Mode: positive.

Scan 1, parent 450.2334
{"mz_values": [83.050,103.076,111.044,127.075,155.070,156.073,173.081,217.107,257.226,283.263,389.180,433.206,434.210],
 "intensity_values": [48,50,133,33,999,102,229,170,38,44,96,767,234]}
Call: Likely 1,4,7,14,17,20-hexaoxacyclohexacosane-8,13,21,26-tetrone, O=C1CCCCC(=O)OCCOCCOC(=O)CCCCC(=O)OCCOCCO1 (C20H32O10, [M+NH4]+). Likely class: Carboxylic acids and derivatives. Confidence 0.74. Eluted at 496 s.
Peak assignments: m/z 83.050 C5H7O+; m/z 103.076 C5H11O2+; m/z 111.044 C6H7O2+; m/z 173.081 C8H13O4+; m/z 217.107 C10H17O5+; m/z 389.180 C18H29O9+ (loss of C2H7NO); m/z 433.206 C20H33O10+ (loss of NH3)
Possible structures for C20H32O10 [M+NH4]+ (probability): 1,4,7,14,17,20-hexaoxacyclohexacosane-8,13,21,26-tetrone, O=C1CCCCC(=O)OCCOCCOC(=O)CCCCC(=O)OCCOCCO1 74%; none of these 26%

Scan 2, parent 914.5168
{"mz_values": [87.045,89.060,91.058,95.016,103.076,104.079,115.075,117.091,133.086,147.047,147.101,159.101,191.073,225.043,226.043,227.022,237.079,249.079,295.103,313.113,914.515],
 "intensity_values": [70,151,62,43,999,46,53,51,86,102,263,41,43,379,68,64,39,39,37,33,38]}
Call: Low-mass fragments fit 89.060 C4H9O2+, 87.045 C4H7O2+. Commonly read as 89.060 (polyethylene glycol unit), though other structures fit. Eluted at 497 s.

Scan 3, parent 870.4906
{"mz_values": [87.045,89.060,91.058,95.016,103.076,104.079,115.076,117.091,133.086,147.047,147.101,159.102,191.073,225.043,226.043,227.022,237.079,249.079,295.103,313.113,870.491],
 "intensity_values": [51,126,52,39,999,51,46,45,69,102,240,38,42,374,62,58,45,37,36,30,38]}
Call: Low-mass fragments fit 89.060 C4H9O2+, 87.045 C4H7O2+. Eluted at 500 s.

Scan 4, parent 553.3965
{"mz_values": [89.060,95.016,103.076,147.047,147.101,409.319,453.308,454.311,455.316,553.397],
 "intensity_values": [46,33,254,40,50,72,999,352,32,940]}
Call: C32H54N2NaO4+; most likely C32H54N2O4 as [M+Na]+. No structure assigned. This ion alone may not settle the call. Confidence 0.84. Eluted at 505 s.
Peak assignments: m/z 103.076 C5H11O2+; m/z 147.101 C7H15O3+; m/z 453.308 C26H42N2NaO3+ (loss of C6H12O); m/z 553.397 C32H54N2NaO4+ precursor

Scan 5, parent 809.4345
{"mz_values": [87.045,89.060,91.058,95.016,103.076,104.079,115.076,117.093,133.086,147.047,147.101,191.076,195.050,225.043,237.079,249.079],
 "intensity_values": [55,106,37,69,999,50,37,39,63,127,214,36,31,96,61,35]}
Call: Low-mass fragments fit 89.060 C4H9O2+, 87.045 C4H7O2+. Eluted at 505 s.

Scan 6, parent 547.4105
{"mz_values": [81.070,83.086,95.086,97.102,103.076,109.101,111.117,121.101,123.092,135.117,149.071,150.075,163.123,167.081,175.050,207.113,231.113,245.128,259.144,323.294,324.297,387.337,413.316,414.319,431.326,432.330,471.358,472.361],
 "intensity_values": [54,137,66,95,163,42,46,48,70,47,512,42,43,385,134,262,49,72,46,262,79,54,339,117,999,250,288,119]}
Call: Tentative composition C32H55N2O5+. Confidence 0.85. Eluted at 506 s.
Peak assignments: m/z 81.070 C6H9+; m/z 83.086 C6H11+; m/z 95.086 C7H11+; m/z 97.102 C7H13+; m/z 103.076 C5H11O2+; m/z 109.101 C8H13+; m/z 111.117 C8H15+; m/z 121.101 C9H13+; m/z 123.092 C7H11N2+; m/z 135.117 C10H15+; m/z 149.071 C8H9N2O+; m/z 163.123 C10H15N2+; m/z 167.081 C8H11N2O2+; m/z 175.050 C9H7N2O2+; m/z 207.113 C11H15N2O2+; m/z 231.113 C13H15N2O2+; m/z 245.128 C14H17N2O2+; m/z 259.144 C15H19N2O2+; m/z 323.294 C21H39O2+; m/z 387.337 C25H43N2O+ (loss of C7H12O4); m/z 413.316 C26H41N2O2+ (loss of C6H14O3); m/z 431.326 C26H43N2O3+ (loss of C6H12O2); m/z 471.358 C29H47N2O3+ (loss of C3H8O2)

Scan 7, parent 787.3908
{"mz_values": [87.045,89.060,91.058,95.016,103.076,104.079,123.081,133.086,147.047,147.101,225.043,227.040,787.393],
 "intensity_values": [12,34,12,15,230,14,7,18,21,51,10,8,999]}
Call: Low-mass fragments fit 89.060 C4H9O2+, 87.045 C4H7O2+. Eluted at 507 s.

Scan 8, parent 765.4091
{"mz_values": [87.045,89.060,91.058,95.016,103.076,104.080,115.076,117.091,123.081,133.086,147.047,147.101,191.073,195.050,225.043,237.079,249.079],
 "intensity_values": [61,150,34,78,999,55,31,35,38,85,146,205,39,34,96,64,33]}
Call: Low-mass fragments fit 89.060 C4H9O2+, 87.045 C4H7O2+. Eluted at 510 s.

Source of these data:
Source: Homo sapiens
Mass spectrometer: Q Exactive
Preparation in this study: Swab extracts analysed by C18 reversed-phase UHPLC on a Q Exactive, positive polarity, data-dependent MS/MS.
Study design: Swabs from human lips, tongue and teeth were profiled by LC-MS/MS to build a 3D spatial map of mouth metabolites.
Method: C18 RP-UHPLC, Q Exactive, positive mode
Material: mouth swab
Project: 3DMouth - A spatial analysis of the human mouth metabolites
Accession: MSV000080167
